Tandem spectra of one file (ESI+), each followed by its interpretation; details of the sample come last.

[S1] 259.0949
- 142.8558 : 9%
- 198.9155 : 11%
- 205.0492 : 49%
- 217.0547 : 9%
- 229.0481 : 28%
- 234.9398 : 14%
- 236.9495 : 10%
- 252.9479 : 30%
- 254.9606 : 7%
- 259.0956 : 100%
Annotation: Best ion formula, uncertain: C15H15O4+. Retention time: 5.3 min.

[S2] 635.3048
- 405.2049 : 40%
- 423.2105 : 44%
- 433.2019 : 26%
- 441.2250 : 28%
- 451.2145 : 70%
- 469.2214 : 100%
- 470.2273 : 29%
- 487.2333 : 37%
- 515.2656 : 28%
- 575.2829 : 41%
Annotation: Losses from the precursor: C2H4O2 to 575.2829. Retention time: 4.8 min.

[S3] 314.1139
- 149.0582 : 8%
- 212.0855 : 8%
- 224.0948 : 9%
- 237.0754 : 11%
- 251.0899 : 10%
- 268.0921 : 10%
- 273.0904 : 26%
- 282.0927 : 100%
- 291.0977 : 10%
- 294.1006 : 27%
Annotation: Best ion formula, uncertain: C15H21ClNO4+. A better scan would help confirm this. Some main peaks are unassigned, so the spectrum may be mixed. Retention time: 4.9 min.

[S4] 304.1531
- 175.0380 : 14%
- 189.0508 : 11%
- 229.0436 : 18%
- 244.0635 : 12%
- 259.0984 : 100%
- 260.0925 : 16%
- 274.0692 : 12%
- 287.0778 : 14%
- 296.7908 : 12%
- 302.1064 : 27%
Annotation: Best ion formula, uncertain: C17H22NO4+. A better scan would help confirm this. Some main peaks are unassigned, so the spectrum may be mixed. Retention time: 5.1 min.

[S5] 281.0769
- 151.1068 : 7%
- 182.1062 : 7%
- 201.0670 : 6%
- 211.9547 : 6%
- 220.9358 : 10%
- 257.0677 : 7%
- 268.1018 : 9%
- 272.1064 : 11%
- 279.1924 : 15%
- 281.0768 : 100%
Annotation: The ion is C15H14NaO4+. Another ion of the same compound would help confirm this. Retention time: 5.1 min.

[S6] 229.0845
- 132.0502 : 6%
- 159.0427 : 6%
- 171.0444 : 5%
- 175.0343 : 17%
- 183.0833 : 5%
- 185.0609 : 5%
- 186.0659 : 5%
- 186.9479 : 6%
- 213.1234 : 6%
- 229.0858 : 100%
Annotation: The ion is C14H13O3+. Retention time: 5.0 min.

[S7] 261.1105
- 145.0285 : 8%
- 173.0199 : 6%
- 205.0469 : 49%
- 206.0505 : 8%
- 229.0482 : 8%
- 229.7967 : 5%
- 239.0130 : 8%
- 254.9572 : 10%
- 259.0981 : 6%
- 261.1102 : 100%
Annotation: The ion is C15H17O4+. Retention time: 5.6 min.

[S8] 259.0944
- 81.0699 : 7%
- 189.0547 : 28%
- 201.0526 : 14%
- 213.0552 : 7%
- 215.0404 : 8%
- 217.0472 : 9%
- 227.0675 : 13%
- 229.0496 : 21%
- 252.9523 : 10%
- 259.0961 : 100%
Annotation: Best ion formula, uncertain: C15H15O4+. Retention time: 4.8 min.

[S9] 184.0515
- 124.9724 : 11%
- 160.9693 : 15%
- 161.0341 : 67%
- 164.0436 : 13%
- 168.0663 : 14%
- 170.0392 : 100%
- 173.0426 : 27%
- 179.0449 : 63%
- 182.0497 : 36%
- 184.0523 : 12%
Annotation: No confident match or formula. Retention time: 5.5 min.

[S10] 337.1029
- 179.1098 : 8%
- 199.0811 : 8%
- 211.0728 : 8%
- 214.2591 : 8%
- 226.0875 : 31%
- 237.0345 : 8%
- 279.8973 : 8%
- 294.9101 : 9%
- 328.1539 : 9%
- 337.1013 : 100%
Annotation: Best ion formula, uncertain: C18H18NaO5+. Another ion of the same compound would help confirm this. Retention time: 4.9 min.

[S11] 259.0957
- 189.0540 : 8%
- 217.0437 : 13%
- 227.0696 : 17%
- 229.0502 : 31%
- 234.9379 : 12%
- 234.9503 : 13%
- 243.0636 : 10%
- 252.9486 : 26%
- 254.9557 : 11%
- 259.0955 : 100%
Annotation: The ion is C15H15O4+. A better scan would help confirm this. Retention time: 5.0 min.

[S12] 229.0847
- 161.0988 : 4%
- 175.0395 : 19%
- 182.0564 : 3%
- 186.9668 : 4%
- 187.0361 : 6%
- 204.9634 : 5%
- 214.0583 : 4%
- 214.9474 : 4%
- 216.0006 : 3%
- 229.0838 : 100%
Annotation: The ion is C14H13O3+. A better scan would help confirm this. Retention time: 5.0 min.

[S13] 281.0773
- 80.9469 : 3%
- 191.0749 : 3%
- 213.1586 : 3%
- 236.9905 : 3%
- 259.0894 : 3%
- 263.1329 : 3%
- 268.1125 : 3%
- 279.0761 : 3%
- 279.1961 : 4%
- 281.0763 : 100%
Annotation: The ion is C15H14NaO4+. Another ion of the same compound would help confirm this. Retention time: 5.1 min.

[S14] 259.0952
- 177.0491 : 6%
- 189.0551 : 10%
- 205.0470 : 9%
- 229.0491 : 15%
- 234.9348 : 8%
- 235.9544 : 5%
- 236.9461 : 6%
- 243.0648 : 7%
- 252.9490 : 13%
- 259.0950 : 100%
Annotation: Best ion formula, uncertain: C15H15O4+. Retention time: 4.9 min.

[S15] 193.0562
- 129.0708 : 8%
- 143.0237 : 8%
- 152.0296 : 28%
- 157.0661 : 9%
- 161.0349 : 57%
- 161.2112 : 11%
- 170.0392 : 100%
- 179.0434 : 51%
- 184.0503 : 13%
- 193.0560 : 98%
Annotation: Probably not a sample metabolite as such: calcium adduct ion, CaC6H17O2S+. Retention time: 5.4 min.

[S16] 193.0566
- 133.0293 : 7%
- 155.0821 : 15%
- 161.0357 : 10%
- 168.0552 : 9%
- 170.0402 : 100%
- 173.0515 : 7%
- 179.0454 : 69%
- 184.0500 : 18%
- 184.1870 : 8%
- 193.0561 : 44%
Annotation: Probably not a sample metabolite as such: calcium adduct ion, CaC6H17O2S+. Retention time: 5.4 min.

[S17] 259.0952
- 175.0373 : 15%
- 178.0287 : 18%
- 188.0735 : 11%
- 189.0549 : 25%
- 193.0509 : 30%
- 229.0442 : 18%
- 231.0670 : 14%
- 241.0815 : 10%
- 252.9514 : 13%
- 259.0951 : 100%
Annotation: The ion is C15H15O4+. A better scan would help confirm this. Retention time: 5.5 min.

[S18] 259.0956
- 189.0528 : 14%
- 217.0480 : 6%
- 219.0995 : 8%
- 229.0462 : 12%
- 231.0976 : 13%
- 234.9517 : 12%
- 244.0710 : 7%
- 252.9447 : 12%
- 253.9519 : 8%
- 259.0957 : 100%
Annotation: The ion is C15H15O4+. A better scan would help confirm this. Retention time: 4.9 min.

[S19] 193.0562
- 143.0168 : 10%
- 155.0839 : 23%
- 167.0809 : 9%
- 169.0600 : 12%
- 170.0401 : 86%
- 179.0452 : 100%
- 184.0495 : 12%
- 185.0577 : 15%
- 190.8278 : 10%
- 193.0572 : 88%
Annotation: Probably not a sample metabolite as such: calcium adduct ion, CaC6H17O2S+. Retention time: 5.4 min.

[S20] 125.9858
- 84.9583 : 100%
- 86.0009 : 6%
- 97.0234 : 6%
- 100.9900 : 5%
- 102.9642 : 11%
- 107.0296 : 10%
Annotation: Likely inorganic or metal-containing ion. Retention time: 5.0 min.

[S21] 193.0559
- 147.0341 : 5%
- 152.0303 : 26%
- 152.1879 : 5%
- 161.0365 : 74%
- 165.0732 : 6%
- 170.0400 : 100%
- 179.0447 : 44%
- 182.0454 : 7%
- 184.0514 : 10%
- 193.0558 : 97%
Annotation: Probably not a sample metabolite as such: calcium adduct ion, CaC6H17O2S+. Retention time: 5.5 min.

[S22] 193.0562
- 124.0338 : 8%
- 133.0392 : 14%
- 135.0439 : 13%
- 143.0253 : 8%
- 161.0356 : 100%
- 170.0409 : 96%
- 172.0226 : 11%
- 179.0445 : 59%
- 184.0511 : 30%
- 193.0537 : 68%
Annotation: Probably not a sample metabolite as such: calcium adduct ion, CaC6H17O2S+. Retention time: 5.5 min.

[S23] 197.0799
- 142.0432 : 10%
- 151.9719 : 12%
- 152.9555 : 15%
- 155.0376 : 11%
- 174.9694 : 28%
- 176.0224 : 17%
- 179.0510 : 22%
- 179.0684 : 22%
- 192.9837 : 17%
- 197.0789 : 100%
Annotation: Best ion formula, uncertain: C10H13O4+. A better scan would help confirm this. Some main peaks are unassigned, so the spectrum may be mixed. Retention time: 4.9 min.

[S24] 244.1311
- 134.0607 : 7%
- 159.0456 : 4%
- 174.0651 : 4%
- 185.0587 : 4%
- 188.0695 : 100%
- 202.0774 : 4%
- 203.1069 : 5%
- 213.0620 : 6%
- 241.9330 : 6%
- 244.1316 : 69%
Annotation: Ion C15H18NO2+, likely [M+H]+ of C15H17NO2; structure open. A better scan would help confirm this. Retention time: 4.9 min.
Structure candidates for C15H17NO2 [M+H]+, most likely first: Cn1c2c(c(=O)c3ccccc31)CCC(C)(C)O2: 0.15; Cn1c(=O)c2c(c3ccccc31)OC(C)(C)CC2: 0.03; something else: 0.82
Annotated peaks: m/z 185.0587 C12H9O2+ loss of C3H9N; m/z 188.0695 C11H10NO2+ loss of C4H8; m/z 244.1316 C15H18NO2+ precursor

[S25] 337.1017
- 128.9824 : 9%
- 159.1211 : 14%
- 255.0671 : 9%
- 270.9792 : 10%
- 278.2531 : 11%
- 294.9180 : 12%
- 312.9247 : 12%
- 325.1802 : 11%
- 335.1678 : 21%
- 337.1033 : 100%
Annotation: Best ion formula, uncertain: C18H18NaO5+. Another ion of the same compound would help confirm this. Retention time: 5.2 min.

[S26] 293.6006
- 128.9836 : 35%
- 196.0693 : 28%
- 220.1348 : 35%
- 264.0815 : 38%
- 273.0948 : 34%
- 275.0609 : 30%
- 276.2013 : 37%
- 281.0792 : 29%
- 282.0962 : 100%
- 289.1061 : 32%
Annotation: Not annotated. Retention time: 4.9 min.

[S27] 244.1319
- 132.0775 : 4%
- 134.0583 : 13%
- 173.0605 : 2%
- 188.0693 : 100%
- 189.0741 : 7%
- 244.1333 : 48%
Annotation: Ion C15H18NO2+, likely [M+H]+ of C15H17NO2; structure open. A better scan would help confirm this. Retention time: 4.9 min.
Annotated peaks: m/z 134.0583 C8H8NO+; m/z 188.0693 C11H10NO2+ loss of C4H8; m/z 244.1333 C15H18NO2+ precursor

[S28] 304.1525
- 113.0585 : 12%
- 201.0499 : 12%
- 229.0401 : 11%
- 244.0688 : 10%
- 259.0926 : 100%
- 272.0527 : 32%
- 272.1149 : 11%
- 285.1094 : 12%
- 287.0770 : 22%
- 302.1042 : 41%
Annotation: Best ion formula, uncertain: C17H22NO4+. Some main peaks are unassigned, so the spectrum may be mixed. Retention time: 5.1 min.

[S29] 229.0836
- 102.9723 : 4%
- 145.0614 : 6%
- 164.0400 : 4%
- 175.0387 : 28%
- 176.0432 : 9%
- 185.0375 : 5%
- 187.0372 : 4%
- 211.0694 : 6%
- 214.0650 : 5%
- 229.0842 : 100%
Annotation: Best ion formula, uncertain: C14H13O3+. A better scan would help confirm this. Retention time: 5.0 min.

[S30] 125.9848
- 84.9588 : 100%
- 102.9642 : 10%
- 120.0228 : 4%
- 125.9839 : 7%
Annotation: Probably not a sample metabolite as such: calcium adduct ion, CaC3H4NO2+. A better scan would help confirm this. Retention time: 5.3 min.

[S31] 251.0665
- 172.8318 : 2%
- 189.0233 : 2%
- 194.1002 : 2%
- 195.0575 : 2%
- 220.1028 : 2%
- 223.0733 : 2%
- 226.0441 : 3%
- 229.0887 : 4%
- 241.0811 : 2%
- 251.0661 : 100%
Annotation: Best ion formula, uncertain: C14H12NaO3+. A better scan would help confirm this. Retention time: 5.4 min.

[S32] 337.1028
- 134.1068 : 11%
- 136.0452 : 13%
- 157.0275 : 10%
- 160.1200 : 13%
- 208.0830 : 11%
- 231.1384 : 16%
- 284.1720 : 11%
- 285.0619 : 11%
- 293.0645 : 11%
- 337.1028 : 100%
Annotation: Best ion formula, uncertain: C18H18NaO5+. Another ion of the same compound would help confirm this. Retention time: 5.3 min.

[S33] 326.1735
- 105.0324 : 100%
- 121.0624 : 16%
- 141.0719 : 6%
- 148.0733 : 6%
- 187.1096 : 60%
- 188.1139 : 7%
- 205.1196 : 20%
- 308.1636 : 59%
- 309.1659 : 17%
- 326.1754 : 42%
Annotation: Best ion formula, uncertain: C20H24NO3+. A better scan would help confirm this. Retention time: 5.3 min.
Annotated peaks: m/z 105.0324 C7H5O+; m/z 187.1096 C13H15O+; m/z 326.1754 C20H24NO3+ precursor

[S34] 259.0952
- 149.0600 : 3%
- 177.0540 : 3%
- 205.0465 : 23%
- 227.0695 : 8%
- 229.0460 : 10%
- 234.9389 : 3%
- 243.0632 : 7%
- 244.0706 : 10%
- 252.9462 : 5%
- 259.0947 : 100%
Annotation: The ion is C15H15O4+. Retention time: 5.1 min.

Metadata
Organism: Citrus sinensis
MS platform: maXis 4G
Preparation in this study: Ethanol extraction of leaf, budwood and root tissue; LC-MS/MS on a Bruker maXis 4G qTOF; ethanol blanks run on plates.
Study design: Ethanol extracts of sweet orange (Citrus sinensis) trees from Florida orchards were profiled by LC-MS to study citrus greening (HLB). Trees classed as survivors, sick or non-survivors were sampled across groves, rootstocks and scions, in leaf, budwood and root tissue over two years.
Setting: orchard grove
Strain: Temple scion
Extract: ethanol
Genotype: rootstock Cleopatra Mandarin
Material: Leaf
Disease rating: 3
Title: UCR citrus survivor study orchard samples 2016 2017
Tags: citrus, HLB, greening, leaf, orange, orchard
